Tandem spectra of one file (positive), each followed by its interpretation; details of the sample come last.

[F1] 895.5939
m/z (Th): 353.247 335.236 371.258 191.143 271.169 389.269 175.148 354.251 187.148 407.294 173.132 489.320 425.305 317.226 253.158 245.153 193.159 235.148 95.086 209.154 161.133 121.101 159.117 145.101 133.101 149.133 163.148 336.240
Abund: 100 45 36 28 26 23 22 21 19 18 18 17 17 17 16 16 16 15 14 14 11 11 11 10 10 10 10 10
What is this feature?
Small ions: 173.132 C13H17+, 163.148 C12H19+, 161.133 C12H17+, 159.117 C12H15+, 149.133 C11H17+, 145.101 C11H13+, 133.101 C10H13+, 95.086 C7H11+. No formula scored well. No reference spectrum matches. Retention 4.0 min.

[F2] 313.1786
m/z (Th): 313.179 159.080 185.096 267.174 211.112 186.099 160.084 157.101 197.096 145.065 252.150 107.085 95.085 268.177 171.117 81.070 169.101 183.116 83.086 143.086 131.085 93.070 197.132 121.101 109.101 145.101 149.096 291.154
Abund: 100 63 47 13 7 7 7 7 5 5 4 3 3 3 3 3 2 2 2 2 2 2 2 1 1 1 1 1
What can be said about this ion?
Ion C20H25O3+, likely [M+H]+ of C20H24O3; structure open. Likely class: Prenol lipids. Retention 4.0 min.
Peaks:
m/z 313.179 precursor
m/z 267.174 C19H23O+
m/z 211.112 C15H15O+
m/z 197.096 C14H13O+
m/z 185.096 C13H13O+
m/z 171.117 C13H15+
m/z 159.080 C11H11O+
m/z 157.101 C12H13+
m/z 145.065 C10H9O+
m/z 107.085 C8H11+
m/z 95.085 C7H11+
m/z 81.070 C6H9+
Structure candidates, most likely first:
C=C(C)c1ccc2c(c1)C(=O)CC1C(C)(C(=O)O)CCCC21C as [M+H]+ (in silico), p=0.09
15-Hydroxy-7-oxodehydroabietic acid, CC(C)(O)c1ccc2c(c1)C(=O)CC1C(C)(C(=O)O)CCCC21C as [M+H-H2O]+, p=0.08
not listed, p=0.83

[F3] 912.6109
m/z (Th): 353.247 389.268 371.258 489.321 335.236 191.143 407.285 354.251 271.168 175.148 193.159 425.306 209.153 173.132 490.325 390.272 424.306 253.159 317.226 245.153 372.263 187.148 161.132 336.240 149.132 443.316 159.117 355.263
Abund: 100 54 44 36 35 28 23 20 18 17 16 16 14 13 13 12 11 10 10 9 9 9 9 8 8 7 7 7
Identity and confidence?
Small ions: 173.132 C13H17+, 161.132 C12H17+, 159.117 C12H15+, 149.132 C11H17+. No formula scored well. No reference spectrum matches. Retention 4.0 min.

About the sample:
Organism or sample type: Mus musculus
MS platform: Q Exactive
Study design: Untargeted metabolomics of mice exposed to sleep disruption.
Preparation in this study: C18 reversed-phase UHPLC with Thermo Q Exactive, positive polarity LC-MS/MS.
Treatment: sleep disruption (group not specified)
Method: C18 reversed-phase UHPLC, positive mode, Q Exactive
Strain: C57BL/6N
Project: ONR MouseStudy
